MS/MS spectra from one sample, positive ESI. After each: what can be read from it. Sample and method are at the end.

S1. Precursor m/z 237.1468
237.1463	100	precursor
149.0528	49
159.1154	22	C12H15+ (loss of C2H6O3)
177.0475	19
169.9312	18
213.9207	16
181.0843	16	C10H13O3+ (loss of C4H8)
121.0638	15	C8H9O+
219.1362	12	C14H19O2+ (loss of H2O)
177.1261	12	C12H17O+ (loss of C2H4O2)
Ion C14H21O3+, likely [M+H]+ of C14H20O3; structure open. It comes off at 5.5 min.

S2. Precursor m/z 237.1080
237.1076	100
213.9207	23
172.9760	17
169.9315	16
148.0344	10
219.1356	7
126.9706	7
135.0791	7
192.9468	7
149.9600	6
Composition C11H18NaO4+; not identified further. Another ion of the same compound would help confirm this. It comes off at 5.5 min.

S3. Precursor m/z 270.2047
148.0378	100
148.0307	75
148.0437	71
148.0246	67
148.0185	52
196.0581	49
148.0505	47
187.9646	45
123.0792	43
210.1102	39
By mass alone: 123.0792 C8H11O+. Formula: undetermined. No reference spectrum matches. It comes off at 5.4 min.

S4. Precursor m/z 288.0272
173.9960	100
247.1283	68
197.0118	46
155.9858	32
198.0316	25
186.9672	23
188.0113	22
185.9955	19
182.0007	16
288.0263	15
Precursor loses C5H8O4 to 155.9858. Formula: undetermined. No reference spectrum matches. It comes off at 5.3 min.

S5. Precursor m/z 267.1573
203.0210	100
249.1465	98	C15H21O3+ (loss of H2O)
189.1257	96	C13H17O+ (loss of C2H6O3)
207.1362	69	C13H19O2+ (loss of C2H4O2)
226.0367	57
221.1517	54	C14H21O2+ (loss of CH2O2)
220.9042	43
267.1566	39	precursor
185.0106	38
161.1312	37	C12H17+
Composition C15H23O4+; not identified further. It comes off at 5.8 min.
Possible structures for C15H22O4 [M+H]+ (probability): CC1=COC2OC3(C)CCC4C(C)CCC1C24OO3, p=0.38; something else, p=0.62

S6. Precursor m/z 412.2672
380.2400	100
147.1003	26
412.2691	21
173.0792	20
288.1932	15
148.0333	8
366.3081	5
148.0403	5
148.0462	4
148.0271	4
Precursor loses CH4O to 380.2400. Ranked ion formulas (unconfirmed): C22H38NO6+ (56% of fragment height). If right, neutral C22H37NO6, [M+H]+. Under C22H38NO6+: main product ions: 380.2400 C21H34NO5+, 173.0792 C8H13O4+, 147.1003 C7H15O3+. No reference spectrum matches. It comes off at 5.2 min.

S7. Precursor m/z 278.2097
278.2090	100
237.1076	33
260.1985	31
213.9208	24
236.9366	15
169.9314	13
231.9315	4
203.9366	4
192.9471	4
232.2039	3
Precursor loses H2O to 260.1985. Formula: undetermined. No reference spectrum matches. It comes off at 5.3 min.

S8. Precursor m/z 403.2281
403.2268	100	precursor
331.2062	54	C15H32NaO6+ (loss of C3H4O2)
148.0341	3
129.0170	2
148.0408	2
367.2050	1
148.0276	1
148.0467	1
148.0530	1
185.0787	1
Tentative composition C18H36NaO8+. It comes off at 5.9 min.

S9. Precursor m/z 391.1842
149.0220	100	C8H5O3+
123.0543	13	C6H7N2O+
167.0324	11	C8H7O4+
257.1262	11	C15H17N2O2+
391.1805	9	precursor
373.1731	4
125.0951	2
189.1097	2
242.1027	1
251.1984	1
Tentative composition C20H27N2O6+. It comes off at 5.4 min.

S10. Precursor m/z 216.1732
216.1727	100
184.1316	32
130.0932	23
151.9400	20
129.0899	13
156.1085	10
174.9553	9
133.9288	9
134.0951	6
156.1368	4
By mass alone: 134.0951 C9H12N+. Formula: undetermined. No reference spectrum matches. It comes off at 5.1 min.

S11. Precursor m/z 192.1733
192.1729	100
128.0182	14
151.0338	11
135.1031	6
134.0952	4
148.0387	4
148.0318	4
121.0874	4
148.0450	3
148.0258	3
Tentative composition C13H22N+. The call may need more than this one scan. It comes off at 5.0 min.

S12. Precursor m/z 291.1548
291.1538	100	precursor
148.0345	8
161.0580	8
273.1816	5
148.0474	4
145.0995	4	C11H13+
181.0838	4	C10H13O3+
149.0945	4	C10H13O+
135.0789	4	C9H11O+
273.1449	4
Composition C15H24NaO4+; not identified further. Another ion of the same compound would help confirm this. It comes off at 6.0 min.

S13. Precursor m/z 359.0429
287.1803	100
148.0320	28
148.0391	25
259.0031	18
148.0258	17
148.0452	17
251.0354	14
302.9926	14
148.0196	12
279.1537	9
Formula: undetermined. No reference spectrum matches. It comes off at 5.8 min.

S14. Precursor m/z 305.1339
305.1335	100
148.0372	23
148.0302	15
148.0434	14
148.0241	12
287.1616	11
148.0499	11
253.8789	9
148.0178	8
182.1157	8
Tentative composition C15H22NaO5+. The call may need more than this one scan. It comes off at 6.0 min.

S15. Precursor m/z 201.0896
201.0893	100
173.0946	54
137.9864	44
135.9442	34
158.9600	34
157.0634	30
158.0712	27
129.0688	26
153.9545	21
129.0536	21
Ion C13H13O2+, likely [M+H]+ of C13H12O2; structure open. It comes off at 5.8 min.

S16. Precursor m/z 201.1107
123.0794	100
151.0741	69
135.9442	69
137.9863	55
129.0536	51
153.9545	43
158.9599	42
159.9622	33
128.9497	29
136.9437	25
Ion C10H17O4+, likely [M+H]+ of C10H16O4; structure open. Some main peaks are unassigned, so the spectrum may be mixed. It comes off at 5.0 min.

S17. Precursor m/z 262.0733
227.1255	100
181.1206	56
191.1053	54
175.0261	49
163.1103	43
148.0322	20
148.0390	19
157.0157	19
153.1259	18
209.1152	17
Formula: undetermined. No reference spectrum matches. It comes off at 4.9 min.

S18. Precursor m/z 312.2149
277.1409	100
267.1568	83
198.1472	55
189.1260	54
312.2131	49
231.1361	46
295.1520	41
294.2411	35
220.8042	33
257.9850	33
Tentative composition C17H30NO4+. It comes off at 5.9 min.

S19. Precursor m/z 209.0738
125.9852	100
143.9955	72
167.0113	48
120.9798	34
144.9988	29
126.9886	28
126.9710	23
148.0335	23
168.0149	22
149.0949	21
By mass alone: 149.0949 C10H13O+. Formula: undetermined. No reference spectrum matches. It comes off at 5.6 min.

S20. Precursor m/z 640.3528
478.2985	100	C24H40N5O5+
640.3508	78	precursor
136.0606	62	C5H6N5+
386.2513	4
155.1046	3
325.2346	2
460.2880	2
393.8198	2
623.6299	2
278.3491	2
Tentative composition C30H50N5O10+. It comes off at 5.8 min.

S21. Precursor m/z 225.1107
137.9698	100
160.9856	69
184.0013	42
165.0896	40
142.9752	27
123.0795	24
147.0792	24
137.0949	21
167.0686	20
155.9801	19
Tentative composition C12H17O4+. Some main peaks are unassigned, so the spectrum may be mixed. It comes off at 4.9 min.

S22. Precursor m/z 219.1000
178.1574	100
157.0998	98	C12H13+ (loss of CH2O3)
201.0891	82	C13H13O2+ (loss of H2O)
175.1102	60	C12H15O+ (loss of CO2)
142.0765	58	C11H10+•
219.0997	51	precursor
173.0945	46	C12H13O+ (loss of CH2O2)
183.0789	14	C13H11O+ (loss of 2 H2O)
133.1000	11	C10H13+ (loss of C3H2O3)
131.0844	10	C10H11+ (loss of C3H4O3)
Composition C13H15O3+; not identified further. It comes off at 5.7 min.

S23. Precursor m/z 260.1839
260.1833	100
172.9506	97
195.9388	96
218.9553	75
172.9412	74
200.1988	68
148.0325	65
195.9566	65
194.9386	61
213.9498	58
Tentative composition C13H26NO4+. The call may need more than this one scan. Some main peaks are unassigned, so the spectrum may be mixed. It comes off at 5.1 min.

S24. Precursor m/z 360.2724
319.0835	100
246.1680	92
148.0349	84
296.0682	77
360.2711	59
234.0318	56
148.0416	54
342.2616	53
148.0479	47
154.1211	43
Precursor loses H2O to 342.2616. By mass alone: 154.1211 C9H16NO+. Formula: undetermined. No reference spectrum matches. It comes off at 5.2 min.

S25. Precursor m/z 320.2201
320.2191	100	precursor
302.2089	21	C19H28NO2+ (loss of H2O)
288.1935	12	C18H26NO2+ (loss of CH4O)
270.1831	12	C18H24NO+ (loss of CH6O2)
302.1719	3
279.1179	2
245.0671	2
261.0397	1
242.1880	1	C17H24N+ (loss of C2H6O3)
255.8756	1
Tentative composition C19H30NO3+. The call may need more than this one scan. It comes off at 5.2 min.

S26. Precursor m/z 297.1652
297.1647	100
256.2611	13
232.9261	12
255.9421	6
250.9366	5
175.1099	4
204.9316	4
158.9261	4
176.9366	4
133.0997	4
By mass alone: 133.0997 C10H13+. Formula: undetermined. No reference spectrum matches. It comes off at 5.2 min.

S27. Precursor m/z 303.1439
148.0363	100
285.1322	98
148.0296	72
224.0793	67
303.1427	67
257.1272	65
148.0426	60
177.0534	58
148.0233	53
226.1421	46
Precursor loses H2O to 285.1322. Ranked ion formulas (unconfirmed): C15H19N4O3+ (46% of fragment height). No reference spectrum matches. It comes off at 5.5 min.

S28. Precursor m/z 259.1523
125.0950	100	C8H13O+
259.1517	68	precursor
203.1259	51	C10H19O4+ (loss of C3H4O)
194.9389	51
189.1104	50	C9H17O4+ (loss of C4H6O)
217.9547	44
212.9493	27
166.9442	26
171.0999	21	C9H15O3+ (loss of C4H8O2)
135.0793	18	C9H11O+
Tentative composition C13H23O5+. It comes off at 5.6 min.

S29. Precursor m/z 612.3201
415.2293	100	C21H35O8+
245.1361	91	C12H21O5+
227.1257	70	C12H19O4+
397.2186	29
189.1104	23	C9H17O4+
171.1001	13	C9H15O3+
125.0949	8	C8H13O+
368.2469	3
555.5281	2
580.7568	2
Tentative composition C27H50NO14+. It comes off at 5.8 min.

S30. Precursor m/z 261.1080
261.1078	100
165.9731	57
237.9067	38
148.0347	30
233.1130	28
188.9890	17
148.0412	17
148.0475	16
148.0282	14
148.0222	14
Composition C13H18NaO4+; not identified further. Another ion of the same compound would help confirm this. It comes off at 5.3 min.

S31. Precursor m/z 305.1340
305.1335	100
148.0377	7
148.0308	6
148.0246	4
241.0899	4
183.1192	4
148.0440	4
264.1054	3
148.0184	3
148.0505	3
Tentative composition C15H22NaO5+. The call may need more than this one scan. It comes off at 5.0 min.

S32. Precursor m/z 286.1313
158.1162	100	C8H16NO2+
140.1058	41	C8H14NO+
158.0483	17
286.1307	13	precursor
230.0686	10	C7H12N5O2S+ (loss of C4H8)
212.0581	3
123.0794	3
122.0954	2
214.1101	1
128.1423	1
Ion C11H20N5O2S+, likely [M+H]+ of C11H19N5O2S; structure open. A better scan would help confirm this. It comes off at 5.7 min.
Possible structures for C11H19N5O2S [M+H]+ (probability): CSc1nc(NCCC(=O)O)nc(NC(C)(C)C)n1 (in silico), p=0.05; CNc1nc(NC(C)(C)C)nc(SCCC(=O)O)n1, p=0.05; something else, p=0.90

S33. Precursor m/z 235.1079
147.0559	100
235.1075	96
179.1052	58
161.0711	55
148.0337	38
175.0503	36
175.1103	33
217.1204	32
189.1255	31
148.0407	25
Formula: undetermined. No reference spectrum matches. It comes off at 5.6 min.

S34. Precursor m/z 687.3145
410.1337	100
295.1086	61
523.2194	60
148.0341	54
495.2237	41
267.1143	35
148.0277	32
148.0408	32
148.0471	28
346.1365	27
Ranked ion formulas (unconfirmed): C41H43N4O6+ (76% of fragment height). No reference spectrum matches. It comes off at 4.9 min.

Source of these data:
Listed for the study as a whole: Synechococcus, environmental samples
Instrument: Orbitrap Fusion
Preparation in this study: Solid-phase extraction (PPL) of marine DOM; LC-MS/MS in positive mode on an Orbitrap Fusion.
Method: positive mode MS2, Orbitrap Fusion
Material: algal extract
Study: DOM Interlab-LCMS 2021 - lab20
